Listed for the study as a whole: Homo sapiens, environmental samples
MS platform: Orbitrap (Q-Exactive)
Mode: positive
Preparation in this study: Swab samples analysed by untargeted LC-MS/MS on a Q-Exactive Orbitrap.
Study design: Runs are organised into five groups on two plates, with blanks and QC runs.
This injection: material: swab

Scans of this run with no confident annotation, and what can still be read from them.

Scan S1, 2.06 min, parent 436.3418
149.0233[10000] <C8H5O3+>, 167.0339[1967] <C8H7O4+>, 150.0280[479]
-> Likely formula C26H42O4 ([M+NH4]+, ion C26H46NO4+). Likely class: Benzene and substituted derivatives.
Possible structures for C26H42O4 [M+NH4]+ (probability): Dinonyl phthalate, CCCCCCCCCOC(=O)c1ccccc1C(=O)OCCCCCCCCC (0.10) | dinonan-2-yl benzene-1,3-dicarboxylate, CCCCCCCC(C)OC(=O)c1cccc(C(=O)OC(C)CCCCCCC)c1 (0.03) | Di(2,6-dimethyl-4-heptyl) phthalate, CC(C)CC(CC(C)C)OC(=O)c1ccccc1C(=O)OC(CC(C)C)CC(C)C (0.03) | other (0.84)

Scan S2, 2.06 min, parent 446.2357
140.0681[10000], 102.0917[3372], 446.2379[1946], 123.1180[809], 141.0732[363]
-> Small ions: 102.0917 C5H12NO+.

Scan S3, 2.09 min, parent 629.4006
629.4000[10000] <precursor>, 102.0917[9634] <C5H12NO+>, 202.1103[3840] <C12H14N2O+•>, 146.1185[1727] <C7H16NO2+>, 84.0816[1572] <C5H10N+>, 246.1359[1454],
123.1181[1432] <C9H15+>, 145.0510[787], 140.0695[762], 224.0943[629]
-> Tentative composition C32H57N2O10+.
Possible structures for C32H56N2O10 [M+H]+ (probability): CC1(C)CC(OC(=O)CCC(=O)OCCOC(=O)CCC(=O)OC2CC(C)(C)N(CCO)C(C)(C)C2)CC(C)(C)N1CCO (in silico) (0.14) | other (0.86)

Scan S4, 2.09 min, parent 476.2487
216.1228[10000] <C10H18NO4+>, 476.2488[5376] <precursor>, 123.1168[3203] <C9H15+>, 159.0669[2158], 244.1210[1755], 262.1302[979] <C11H20NO6+>,
444.2280[966], 102.0923[952], 217.1282[894], 84.0818[886]
-> The ion is C22H38NO10+. This scan alone may not settle the call.

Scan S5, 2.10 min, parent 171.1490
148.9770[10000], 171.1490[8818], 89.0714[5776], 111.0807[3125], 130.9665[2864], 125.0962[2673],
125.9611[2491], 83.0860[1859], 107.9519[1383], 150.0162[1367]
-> Tentative composition C9H19N2O+.

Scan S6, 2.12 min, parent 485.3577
102.0917[10000] <C5H12NO+>, 485.3577[8052] <precursor>, 184.1693[1843] <C11H22NO+>, 302.2016[1411], 140.0697[1077], 123.1184[939],
128.1079[335]
-> Likely formula C26H48N2O6 ([M+H]+, ion C26H49N2O6+). This scan alone may not settle the call.
Possible structures for C26H48N2O6 [M+H]+ (probability): CC1(C)CC(OC(=O)CCC(=O)OC2CC(C)(C)N(CCO)C(C)(C)C2)CC(C)(C)N1CCO (0.25) | other (0.75)

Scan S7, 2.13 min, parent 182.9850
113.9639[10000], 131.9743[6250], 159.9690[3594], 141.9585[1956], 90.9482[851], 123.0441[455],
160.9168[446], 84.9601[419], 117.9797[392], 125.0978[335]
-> Likely inorganic or metal-containing ion.

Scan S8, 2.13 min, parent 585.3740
102.0917[10000] <C5H12NO+>, 585.3749[9482] <precursor>, 202.1071[3608] <C9H16NO4+>, 284.1900[2460] <C18H24N2O+•>, 123.1184[1610], 385.2764[1519],
84.0821[1438], 184.1717[709], 402.2164[567], 467.3563[531]
-> Tentative composition C30H53N2O9+. This ion alone may not settle the call.
